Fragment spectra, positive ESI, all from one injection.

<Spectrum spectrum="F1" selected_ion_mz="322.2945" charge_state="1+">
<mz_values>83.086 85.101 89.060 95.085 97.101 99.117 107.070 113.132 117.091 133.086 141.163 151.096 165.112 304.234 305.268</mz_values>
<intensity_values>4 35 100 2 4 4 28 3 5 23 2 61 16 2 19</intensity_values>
<annotation>"" "C6H13+" "" "" "C7H13+" "" "C4H11O3+" "" "C6H13O2+" "" "" "C6H15O4+ loss of C11H25N" "C7H17O4+ loss of C10H23N" "" "C17H37O4+ loss of NH3"</annotation>
</Spectrum>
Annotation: Tentatively 2-[2-(2-undecoxyethoxy)ethoxy]ethanol, CCCCCCCCCCCOCCOCCOCCO or a related isomer (C17H36O4, [M+NH4]+). Class: Organooxygen compounds. Estimated probability 0.68. RT 10.6 min.
Chance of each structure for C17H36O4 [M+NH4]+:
  0.68 2-[2-(2-undecoxyethoxy)ethoxy]ethanol, CCCCCCCCCCCOCCOCCOCCO
  0.07 2-[2-[2-(9-methyldecoxy)ethoxy]ethoxy]ethanol, CC(C)CCCCCCCCOCCOCCOCCO
  0.25 not listed

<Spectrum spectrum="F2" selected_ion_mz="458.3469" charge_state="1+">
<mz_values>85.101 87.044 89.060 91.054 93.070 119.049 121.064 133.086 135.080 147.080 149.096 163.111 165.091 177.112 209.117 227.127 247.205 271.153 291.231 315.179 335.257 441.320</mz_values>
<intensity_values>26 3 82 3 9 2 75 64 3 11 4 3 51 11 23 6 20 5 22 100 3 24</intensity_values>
<annotation>"C6H13+" "" "" "" "C7H9+" "" "C8H9O+" "" "" "C10H11O+" "C10H13O+" "" "C10H13O2+" "" "C12H17O3+" "C12H19O4+" "C17H27O+" "C14H23O5+ loss of C11H25NO" "" "C16H27O6+ loss of C9H21N" "" "C25H45O6+ loss of NH3"</annotation>
</Spectrum>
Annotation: Tentatively CCCCCCCCCc1ccc(OCCOCCOCCOCCOCCO)cc1 or a related isomer (C25H44O6, [M+NH4]+). Class: Benzene and substituted derivatives. Estimated probability 0.51. RT 10.7 min.
Chance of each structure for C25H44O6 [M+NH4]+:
  0.28 CCCCCCC(C)(C)c1ccc(OCCOCCOCCOCCOCCO)cc1
  0.14 CCCCCCCCCc1ccc(OCCOCCOCCOCCOCCO)cc1
  0.58 not listed

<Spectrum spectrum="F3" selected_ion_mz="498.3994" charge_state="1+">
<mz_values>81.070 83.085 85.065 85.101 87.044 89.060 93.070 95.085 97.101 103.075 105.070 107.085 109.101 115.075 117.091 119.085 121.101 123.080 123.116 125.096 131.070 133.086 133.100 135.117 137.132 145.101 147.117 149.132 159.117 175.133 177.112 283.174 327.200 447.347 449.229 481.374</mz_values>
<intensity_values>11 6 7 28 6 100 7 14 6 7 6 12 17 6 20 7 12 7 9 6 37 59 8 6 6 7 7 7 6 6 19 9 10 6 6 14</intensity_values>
<annotation>"C6H9+" "C6H11+" "C5H9O+" "C6H13+" "C4H7O2+" "C4H9O2+" "C7H9+" "C7H11+" "C7H13+" "C5H11O2+" "C8H9+" "C8H11+" "C8H13+" "C6H11O2+" "C6H13O2+" "C9H11+" "" "C8H11O+" "C9H15+" "C8H13O+" "C6H11O3+" "" "" "C10H15+" "C10H17+" "" "C11H15+" "C11H17+" "" "C9H19O3+" "C8H17O4+" "C12H27O7+" "C14H31O8+ loss of C11H25N" "" "" "C25H53O8+ loss of NH3"</annotation>
</Spectrum>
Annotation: Tentatively CCCCCCCCCCCOCCOCCOCCOCCOCCOCCOCCO or a related isomer (C25H52O8, [M+NH4]+). Class: Organooxygen compounds. Estimated probability 0.51. RT 10.6 min.
Chance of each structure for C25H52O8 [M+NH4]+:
  0.30 CCCCCCCCCCCOCCOCCOCCOCCOCCOCCOCCO
  0.70 not listed

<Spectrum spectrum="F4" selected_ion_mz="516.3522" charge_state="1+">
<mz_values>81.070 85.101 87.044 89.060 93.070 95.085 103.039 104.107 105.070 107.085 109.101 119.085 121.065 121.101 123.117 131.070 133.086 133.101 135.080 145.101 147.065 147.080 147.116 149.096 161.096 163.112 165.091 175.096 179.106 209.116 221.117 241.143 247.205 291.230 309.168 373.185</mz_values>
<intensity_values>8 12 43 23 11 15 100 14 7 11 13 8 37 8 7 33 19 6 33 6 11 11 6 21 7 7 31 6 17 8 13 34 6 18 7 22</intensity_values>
<annotation>"C6H9+" "C6H13+" "C4H7O2+" "" "C7H9+" "C7H11+" "C4H7O3+" "" "C8H9+" "C8H11+" "C8H13+" "C9H11+" "C8H9O+" "" "C9H15+" "C6H11O3+" "" "" "C9H11O+" "" "C6H11O4+" "C10H11O+" "C11H15+" "C10H13O+" "C11H13O+" "C11H15O+" "C10H13O2+" "C8H15O4+" "C11H15O2+" "C12H17O3+" "C13H17O3+" "C13H21O4+" "C17H27O+" "C19H31O2+" "" "C18H29O8+ loss of C9H21N"</annotation>
</Spectrum>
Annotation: Tentatively CCCCCCCCCc1ccc(OCCOCCOCCOCCOCCOCC(=O)O)cc1 or a related isomer (C27H46O8, [M+NH4]+). Estimated probability 0.52. RT 10.6 min.
Chance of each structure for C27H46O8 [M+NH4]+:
  0.42 CCCCCCCCCc1ccc(OCCOCCOCCOCCOCCOCC(=O)O)cc1
  0.08 CCC(C)CCC(CC)c1ccc(OCCOCCOCCOCCOCCOCC(=O)O)cc1
  0.50 not listed

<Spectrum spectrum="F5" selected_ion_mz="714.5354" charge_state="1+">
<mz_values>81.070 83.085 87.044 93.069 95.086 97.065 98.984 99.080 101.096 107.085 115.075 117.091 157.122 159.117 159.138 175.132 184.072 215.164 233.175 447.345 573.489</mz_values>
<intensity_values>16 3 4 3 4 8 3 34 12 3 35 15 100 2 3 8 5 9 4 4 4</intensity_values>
<annotation>"C6H9+" "" "C4H7O2+" "" "C7H11+" "C6H9O+" "" "C6H11O+" "C6H13O+" "" "C6H11O2+" "C6H13O2+" "C9H17O2+" "" "" "C9H19O3+" "" "C12H23O3+" "C12H25O4+" "" ""</annotation>
</Spectrum>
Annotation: Tentative composition C36H76NO12+. Estimated probability 0.69. RT 10.7 min.
Chance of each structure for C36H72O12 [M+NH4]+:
  0.17 C=CCOCC(C)OCC(C)OCC(C)OCC(C)OCC(C)OCC(C)OCC(C)OCC(C)OCC(C)OCC(C)OCC(C)O (in silico)
  0.83 not listed

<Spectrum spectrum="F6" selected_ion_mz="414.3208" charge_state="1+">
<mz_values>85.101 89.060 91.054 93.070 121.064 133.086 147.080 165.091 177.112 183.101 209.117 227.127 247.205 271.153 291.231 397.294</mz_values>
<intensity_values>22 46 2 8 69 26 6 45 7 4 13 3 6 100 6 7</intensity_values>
<annotation>"C6H13+" "" "" "C7H9+" "C8H9O+" "" "C10H11O+" "C10H13O2+" "" "C10H15O3+" "C12H17O3+" "" "" "C14H23O5+ loss of C9H21N" "" "C23H41O5+ loss of NH3"</annotation>
</Spectrum>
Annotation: Ion C23H44NO5+, likely [M+NH4]+ of C23H40O5; structure open. Estimated probability 1.00. RT 10.7 min.
Chance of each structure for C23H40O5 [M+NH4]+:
  0.30 CCCCCCC(C)(C)c1ccc(OCCOCCOCCOCCO)cc1
  0.70 not listed

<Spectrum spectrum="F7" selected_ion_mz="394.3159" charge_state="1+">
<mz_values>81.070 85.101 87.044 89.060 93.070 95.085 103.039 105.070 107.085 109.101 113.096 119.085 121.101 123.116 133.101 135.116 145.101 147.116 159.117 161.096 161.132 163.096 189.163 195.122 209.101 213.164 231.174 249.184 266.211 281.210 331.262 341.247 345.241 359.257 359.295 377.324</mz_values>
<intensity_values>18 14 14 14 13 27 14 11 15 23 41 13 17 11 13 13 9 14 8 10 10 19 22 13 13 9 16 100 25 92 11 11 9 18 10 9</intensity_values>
<annotation>"C6H9+" "C6H13+" "C4H7O2+" "C4H9O2+" "C7H9+" "C7H11+" "C4H7O3+" "C8H9+" "C8H11+" "C8H13+" "C7H13O+" "C9H11+" "" "C9H15+" "" "C10H15+" "" "C11H15+" "" "C11H13O+" "C12H17+" "C7H15O4+" "C14H21+" "C8H19O5+ loss of C12H25NO" "C8H17O6+ loss of C12H27N" "C16H21+ loss of C4H23NO6" "" "" "" "C17H29O3+ loss of C3H15NO3" "" "" "" "" "" ""</annotation>
</Spectrum>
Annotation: Ion C20H44NO6+, likely [M+NH4]+ of C20H40O6; structure open. This scan alone may not settle the call. Estimated probability 0.78. RT 10.7 min.
Chance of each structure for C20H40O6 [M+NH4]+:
  0.19 2-[2-[2-(2-hydroxyethoxy)ethoxy]ethoxy]ethyl dodecanoate, CCCCCCCCCCCC(=O)OCCOCCOCCOCCO
  0.81 not listed

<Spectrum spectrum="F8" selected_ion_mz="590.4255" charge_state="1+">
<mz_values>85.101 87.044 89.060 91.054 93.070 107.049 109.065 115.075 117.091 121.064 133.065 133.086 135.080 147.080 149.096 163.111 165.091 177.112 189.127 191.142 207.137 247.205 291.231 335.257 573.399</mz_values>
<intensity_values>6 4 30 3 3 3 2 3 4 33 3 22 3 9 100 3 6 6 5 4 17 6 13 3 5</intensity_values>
<annotation>"C6H13+" "C4H7O2+" "" "" "" "" "" "" "C6H13O2+" "C8H9O+" "" "" "" "C10H11O+" "C10H13O+" "" "C10H13O2+" "" "C13H17O+" "C13H19O+" "C13H19O2+" "C17H27O+" "C19H31O2+" "" "C31H57O9+ loss of NH3"</annotation>
</Spectrum>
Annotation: Ion C31H60NO9+, likely [M+NH4]+ of C31H56O9; structure open. Estimated probability 0.71. RT 10.7 min.
Chance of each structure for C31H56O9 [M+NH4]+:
  0.27 CCCCCCCCCc1ccc(OCCOCCOCCOCCOCCOCCOCCOCCO)cc1
  0.05 CCCCCCCCCc1ccccc1OCCOCCOCCOCCOCCOCCOCCOCCO
  0.04 CCCCCCC(C)(C)c1ccc(OCCOCCOCCOCCOCCOCCOCCOCCO)cc1
  0.64 not listed

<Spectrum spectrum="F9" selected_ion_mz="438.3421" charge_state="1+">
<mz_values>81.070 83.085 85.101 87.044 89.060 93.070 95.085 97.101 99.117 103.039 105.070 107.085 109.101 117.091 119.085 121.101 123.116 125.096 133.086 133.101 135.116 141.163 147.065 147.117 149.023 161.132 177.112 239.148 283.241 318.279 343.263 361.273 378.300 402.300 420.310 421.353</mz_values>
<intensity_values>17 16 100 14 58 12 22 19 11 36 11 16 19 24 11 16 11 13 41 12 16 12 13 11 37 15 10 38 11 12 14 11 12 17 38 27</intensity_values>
<annotation>"C6H9+" "C6H11+" "C6H13+" "C4H7O2+" "C4H9O2+" "C7H9+" "C7H11+" "C7H13+" "C7H15+" "C4H7O3+" "C8H9+" "C8H11+" "C8H13+" "C6H13O2+" "C9H11+" "" "C9H15+" "C8H13O+" "" "" "C10H15+" "C10H21+" "C6H11O4+" "C11H15+" "" "C12H17+" "C8H17O4+" "C10H23O6+ loss of C12H25NO" "" "C21H36NO+ loss of CH12O6" "" "" "" "" "" ""</annotation>
</Spectrum>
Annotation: Ion C22H48NO7+, likely [M+NH4]+ of C22H44O7; structure open. This scan alone may not settle the call. Estimated probability 0.85. RT 10.8 min.
Chance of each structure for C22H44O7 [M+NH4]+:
  0.25 3,6,9,12,15-Pentaoxaheptacosanoicacid, CCCCCCCCCCCCOCCOCCOCCOCCOCC(=O)O
  0.75 not listed

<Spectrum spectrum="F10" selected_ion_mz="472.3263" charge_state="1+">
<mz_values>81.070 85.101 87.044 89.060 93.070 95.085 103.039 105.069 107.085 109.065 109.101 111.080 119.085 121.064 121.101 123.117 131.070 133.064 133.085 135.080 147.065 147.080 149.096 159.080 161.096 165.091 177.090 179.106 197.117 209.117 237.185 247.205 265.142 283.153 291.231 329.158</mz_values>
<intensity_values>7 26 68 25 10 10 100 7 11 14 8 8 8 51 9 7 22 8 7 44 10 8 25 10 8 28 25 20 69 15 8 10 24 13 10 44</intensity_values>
<annotation>"C6H9+" "C6H13+" "C4H7O2+" "" "C7H9+" "C7H11+" "C4H7O3+" "C8H9+" "C8H11+" "C7H9O+" "C8H13+" "C7H11O+" "C9H11+" "C8H9O+" "" "C9H15+" "C6H11O3+" "C9H9O+" "" "C9H11O+" "C6H11O4+" "C10H11O+" "C10H13O+" "C11H11O+" "C11H13O+" "C10H13O2+" "C11H13O2+" "C11H15O2+" "C11H17O3+" "C12H17O3+" "C15H25O2+" "C17H27O+" "" "C15H23O5+ loss of C10H23NO2" "C19H31O2+ loss of C6H15NO5" "C16H25O7+ loss of C9H21N"</annotation>
</Spectrum>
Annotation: Tentatively CCCCCCCCCc1ccc(OCCOCCOCCOCCOCC(=O)O)cc1 or a related isomer (C25H42O7, [M+NH4]+). Estimated probability 0.52. RT 10.6 min.
Chance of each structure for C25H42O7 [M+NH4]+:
  0.21 CCCCCCCCCc1ccc(OCCOCCOCCOCCOCC(=O)O)cc1
  0.09 CCC(C)CCC(CC)c1ccc(OCCOCCOCCOCCOCC(=O)O)cc1
  0.05 CCCCCCC(C)(C)c1ccc(OCCOCCOCCOCCOCC(=O)O)cc1 (in silico)
  0.65 not listed

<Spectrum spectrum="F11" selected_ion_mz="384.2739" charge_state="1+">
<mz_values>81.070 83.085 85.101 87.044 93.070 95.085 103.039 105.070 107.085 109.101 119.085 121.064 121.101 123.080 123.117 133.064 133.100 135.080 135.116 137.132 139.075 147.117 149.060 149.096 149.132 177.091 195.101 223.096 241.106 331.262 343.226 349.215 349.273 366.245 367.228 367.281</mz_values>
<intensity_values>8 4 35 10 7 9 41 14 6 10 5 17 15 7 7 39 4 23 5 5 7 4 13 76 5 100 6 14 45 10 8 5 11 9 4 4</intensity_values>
<annotation>"C6H9+" "" "C6H13+" "C4H7O2+" "C7H9+" "C7H11+" "C4H7O3+" "C8H9+" "C8H11+" "C8H13+" "C9H11+" "C8H9O+" "" "C8H11O+" "C9H15+" "C9H9O+" "" "C9H11O+" "C10H15+" "C10H17+" "C8H11O2+" "C11H15+" "C9H9O2+" "C10H13O+" "C11H17+" "C11H13O2+" "C11H15O3+ loss of C10H23NO2" "" "C12H17O5+ loss of C9H21N" "" "" "" "" "" "" ""</annotation>
</Spectrum>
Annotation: Ion C21H38NO5+, likely [M+NH4]+ of C21H34O5; structure open. Estimated probability 0.79. RT 10.6 min.

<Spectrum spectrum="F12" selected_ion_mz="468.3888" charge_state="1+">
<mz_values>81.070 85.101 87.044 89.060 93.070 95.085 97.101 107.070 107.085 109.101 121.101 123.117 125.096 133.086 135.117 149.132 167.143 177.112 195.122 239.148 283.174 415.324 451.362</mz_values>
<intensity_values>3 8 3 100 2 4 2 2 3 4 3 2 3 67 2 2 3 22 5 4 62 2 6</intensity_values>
<annotation>"" "C6H13+" "" "" "" "" "" "" "" "" "" "" "" "" "" "" "" "" "C8H19O5+" "C10H23O6+" "C12H27O7+ loss of C12H27N" "" "C24H51O7+ loss of NH3"</annotation>
</Spectrum>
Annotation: Ion C24H54NO7+, likely [M+NH4]+ of C24H50O7; structure open. Class: Organooxygen compounds. Estimated probability 0.82. RT 10.6 min.
Chance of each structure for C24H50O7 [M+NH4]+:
  0.38 Hexaethylene glycol monododecyl ether, CCCCCCCCCCCCOCCOCCOCCOCCOCCOCCO
  0.05 CCCCCCCCCCC(C)OCCOCCOCCOCCOCCOCCO (in silico)
  0.57 not listed

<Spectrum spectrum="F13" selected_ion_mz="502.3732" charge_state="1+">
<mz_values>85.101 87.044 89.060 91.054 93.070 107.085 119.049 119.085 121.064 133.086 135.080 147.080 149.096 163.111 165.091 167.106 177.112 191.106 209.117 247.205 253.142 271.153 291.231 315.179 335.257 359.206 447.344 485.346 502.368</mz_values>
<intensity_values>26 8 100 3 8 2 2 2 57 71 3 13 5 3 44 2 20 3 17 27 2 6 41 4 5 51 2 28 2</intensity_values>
<annotation>"C6H13+" "C4H7O2+" "" "" "C7H9+" "" "" "" "C8H9O+" "" "" "C10H11O+" "C10H13O+" "" "C10H13O2+" "" "" "" "C12H17O3+" "C17H27O+" "" "C14H23O5+" "" "" "" "C18H31O7+ loss of C9H21N" "" "C27H49O7+ loss of NH3" "C27H52NO7+ precursor"</annotation>
</Spectrum>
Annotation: Tentatively CCCCCCCCCc1ccc(OCCOCCOCCOCCOCCOCCO)cc1 or a related isomer (C27H48O7, [M+NH4]+). Class: Benzene and substituted derivatives. Estimated probability 0.51. RT 10.7 min.
Chance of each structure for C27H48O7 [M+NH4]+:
  0.21 CCCCCCC(C)(C)c1ccc(OCCOCCOCCOCCOCCOCCO)cc1
  0.14 CCCCCCCCCc1ccc(OCCOCCOCCOCCOCCOCCO)cc1
  0.65 not listed

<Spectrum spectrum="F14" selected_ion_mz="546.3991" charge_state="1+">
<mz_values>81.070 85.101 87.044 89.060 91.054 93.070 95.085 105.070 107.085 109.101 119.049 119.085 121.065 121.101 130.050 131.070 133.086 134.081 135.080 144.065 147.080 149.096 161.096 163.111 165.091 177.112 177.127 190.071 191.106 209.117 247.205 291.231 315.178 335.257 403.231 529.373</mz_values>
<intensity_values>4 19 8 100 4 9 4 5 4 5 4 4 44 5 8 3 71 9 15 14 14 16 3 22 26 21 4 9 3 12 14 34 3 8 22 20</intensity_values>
<annotation>"" "C6H13+" "C4H7O2+" "" "" "C7H9+" "C7H11+" "C8H9+" "C8H11+" "C8H13+" "C8H7O+" "C9H11+" "C8H9O+" "" "" "" "" "" "C9H11O+" "" "C10H11O+" "C10H13O+" "" "C11H15O+" "C10H13O2+" "" "" "C7H12NO5+" "" "C12H17O3+" "C17H27O+" "C19H31O2+" "" "" "C20H35O8+ loss of C9H21N" "C29H53O8+ loss of NH3"</annotation>
</Spectrum>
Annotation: Tentatively CCCCCCCCCc1ccc(OCCOCCOCCOCCOCCOCCOCCO)cc1 or a related isomer (C29H52O8, [M+NH4]+). Estimated probability 0.52. RT 10.7 min.
Chance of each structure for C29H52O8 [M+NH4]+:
  0.22 CCCCCCCCCc1ccc(OCCOCCOCCOCCOCCOCCOCCO)cc1
  0.18 CCCCCCC(C)(C)c1ccc(OCCOCCOCCOCCOCCOCCOCCO)cc1
  0.60 not listed

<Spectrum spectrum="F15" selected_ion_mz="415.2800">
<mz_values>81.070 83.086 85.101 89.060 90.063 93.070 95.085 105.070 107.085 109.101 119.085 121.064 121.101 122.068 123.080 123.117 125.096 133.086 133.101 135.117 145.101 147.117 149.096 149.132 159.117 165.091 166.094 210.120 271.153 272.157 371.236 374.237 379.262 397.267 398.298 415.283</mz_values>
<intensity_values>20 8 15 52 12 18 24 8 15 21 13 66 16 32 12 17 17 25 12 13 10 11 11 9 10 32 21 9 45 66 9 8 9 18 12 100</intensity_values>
<annotation>"C6H9+" "C6H11+" "C6H13+" "" "" "C7H9+" "C7H11+" "C8H9+" "C8H11+" "C8H13+" "C9H11+" "C8H9O+" "" "" "C8H11O+" "C9H15+" "C8H13O+" "" "" "C10H15+" "" "C11H15+" "C10H13O+" "C11H17+" "" "" "" "" "" "" "" "" "C21H40KO3+ loss of 2 H2O" "" "" "C21H44KO5+ precursor"</annotation>
</Spectrum>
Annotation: Tentative composition C21H44KO5+. Another ion of the same compound would help confirm this. Estimated probability 0.55. RT 10.7 min.

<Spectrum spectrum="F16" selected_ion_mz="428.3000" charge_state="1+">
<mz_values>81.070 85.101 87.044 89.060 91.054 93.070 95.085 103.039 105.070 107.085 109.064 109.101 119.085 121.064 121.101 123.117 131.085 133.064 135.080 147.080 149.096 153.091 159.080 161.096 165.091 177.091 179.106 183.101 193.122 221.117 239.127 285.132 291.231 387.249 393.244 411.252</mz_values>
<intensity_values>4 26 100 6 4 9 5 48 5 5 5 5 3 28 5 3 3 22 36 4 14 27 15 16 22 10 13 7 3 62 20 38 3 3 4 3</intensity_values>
<annotation>"C6H9+" "C6H13+" "C4H7O2+" "" "C7H7+" "C7H9+" "C7H11+" "C4H7O3+" "C8H9+" "C8H11+" "C7H9O+" "C8H13+" "" "C8H9O+" "" "" "" "C9H9O+" "C9H11O+" "" "C10H13O+" "C9H13O2+" "C11H11O+" "C11H13O+" "C10H13O2+" "C11H13O2+" "C11H15O2+" "C10H15O3+" "" "C13H17O3+" "C13H19O4+ loss of C10H23NO2" "C14H21O6+ loss of C9H21N" "" "" "" ""</annotation>
</Spectrum>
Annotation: Tentatively 2-[2-[2-[2-(4-nonylphenoxy)ethoxy]ethoxy]ethoxy]acetic acid, CCCCCCCCCc1ccc(OCCOCCOCCOCC(=O)O)cc1 or a related isomer (C23H38O6, [M+NH4]+). Estimated probability 0.51. RT 10.6 min.
Chance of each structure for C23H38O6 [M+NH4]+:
  0.13 2-[2-[2-[2-(4-nonylphenoxy)ethoxy]ethoxy]ethoxy]acetic acid, CCCCCCCCCc1ccc(OCCOCCOCCOCC(=O)O)cc1
  0.04 CCC(C)CCC(CC)c1ccc(OCCOCCOCCOCC(=O)O)cc1
  0.83 not listed
